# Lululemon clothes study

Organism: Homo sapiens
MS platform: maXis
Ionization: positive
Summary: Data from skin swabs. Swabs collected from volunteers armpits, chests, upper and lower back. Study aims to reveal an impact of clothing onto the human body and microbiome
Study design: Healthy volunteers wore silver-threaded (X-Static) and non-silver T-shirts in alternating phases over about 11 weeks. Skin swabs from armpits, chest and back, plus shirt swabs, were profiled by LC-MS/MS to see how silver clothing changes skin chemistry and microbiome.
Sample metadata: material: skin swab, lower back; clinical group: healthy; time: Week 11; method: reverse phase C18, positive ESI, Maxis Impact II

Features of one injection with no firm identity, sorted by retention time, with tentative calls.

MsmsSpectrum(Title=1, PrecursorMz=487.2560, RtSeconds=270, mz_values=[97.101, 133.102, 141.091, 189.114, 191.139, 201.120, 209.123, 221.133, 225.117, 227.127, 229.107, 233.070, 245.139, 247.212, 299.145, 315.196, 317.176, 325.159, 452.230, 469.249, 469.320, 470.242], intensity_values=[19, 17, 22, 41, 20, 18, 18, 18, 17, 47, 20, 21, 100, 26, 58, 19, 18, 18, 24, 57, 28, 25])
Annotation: Neutral losses: H2O to 469.249. Low-mass fragments fit 97.101 C7H13+. Candidate ion formulas, none certain: C25H35N4O6+ (82% of fragment height). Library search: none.

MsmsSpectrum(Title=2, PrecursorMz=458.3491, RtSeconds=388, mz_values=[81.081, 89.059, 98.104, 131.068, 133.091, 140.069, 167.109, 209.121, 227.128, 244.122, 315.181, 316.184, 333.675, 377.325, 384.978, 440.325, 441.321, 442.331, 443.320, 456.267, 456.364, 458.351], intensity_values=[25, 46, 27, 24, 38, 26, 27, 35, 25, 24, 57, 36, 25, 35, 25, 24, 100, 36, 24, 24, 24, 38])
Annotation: Neutral losses: NH3 to 441.321. Low-mass fragments fit 89.059 C4H9O2+. Possible markers: 89.059 (polyethylene glycol unit). Candidate ion formulas, none certain: C25H48NO6+ (55% of fragment height). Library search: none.

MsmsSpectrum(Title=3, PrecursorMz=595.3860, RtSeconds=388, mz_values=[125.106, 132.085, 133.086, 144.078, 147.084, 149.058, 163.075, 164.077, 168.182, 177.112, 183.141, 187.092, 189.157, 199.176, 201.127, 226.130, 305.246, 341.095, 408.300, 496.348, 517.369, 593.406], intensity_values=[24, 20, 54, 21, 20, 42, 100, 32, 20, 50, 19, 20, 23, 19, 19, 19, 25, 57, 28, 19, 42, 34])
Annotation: Best ion formula, uncertain: C31H56NaO9+. Another ion of the same compound would help confirm this.

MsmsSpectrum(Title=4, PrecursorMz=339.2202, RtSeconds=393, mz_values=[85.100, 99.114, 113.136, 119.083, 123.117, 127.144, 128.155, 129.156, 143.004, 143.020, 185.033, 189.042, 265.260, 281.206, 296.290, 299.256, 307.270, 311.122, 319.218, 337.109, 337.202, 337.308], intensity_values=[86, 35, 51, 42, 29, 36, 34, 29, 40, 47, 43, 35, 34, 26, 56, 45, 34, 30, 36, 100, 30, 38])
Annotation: Low-mass fragments fit 85.100 C6H13+. Formula: undetermined. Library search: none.

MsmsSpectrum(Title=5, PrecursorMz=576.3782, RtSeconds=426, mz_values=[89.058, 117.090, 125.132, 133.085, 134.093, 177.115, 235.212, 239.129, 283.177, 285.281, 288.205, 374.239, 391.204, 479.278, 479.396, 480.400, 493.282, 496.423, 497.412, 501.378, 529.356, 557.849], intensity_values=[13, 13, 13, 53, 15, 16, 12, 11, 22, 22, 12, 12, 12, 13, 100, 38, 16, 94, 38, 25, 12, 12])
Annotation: Neutral losses: SO3 to 496.423. Low-mass fragments fit 125.132 C9H17+, 89.058 C4H9O2+. Formula: undetermined. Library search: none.

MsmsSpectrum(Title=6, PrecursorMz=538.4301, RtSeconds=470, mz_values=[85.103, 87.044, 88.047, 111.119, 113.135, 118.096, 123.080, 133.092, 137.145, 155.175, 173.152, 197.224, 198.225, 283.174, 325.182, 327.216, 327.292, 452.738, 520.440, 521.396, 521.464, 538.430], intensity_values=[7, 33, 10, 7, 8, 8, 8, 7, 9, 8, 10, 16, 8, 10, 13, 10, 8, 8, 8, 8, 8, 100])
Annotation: Low-mass fragments fit 118.096 C4H12N3O+, 87.044 C4H7O2+. Formula: undetermined. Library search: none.

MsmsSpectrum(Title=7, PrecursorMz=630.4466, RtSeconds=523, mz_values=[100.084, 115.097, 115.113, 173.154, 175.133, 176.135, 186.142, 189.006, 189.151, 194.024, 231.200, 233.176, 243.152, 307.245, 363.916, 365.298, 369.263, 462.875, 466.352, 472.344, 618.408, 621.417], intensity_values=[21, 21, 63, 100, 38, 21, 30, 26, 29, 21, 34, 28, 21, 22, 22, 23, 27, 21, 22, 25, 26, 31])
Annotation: Candidate ion formulas, none certain: C32H66NNaO7P+ (73% of fragment height). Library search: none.
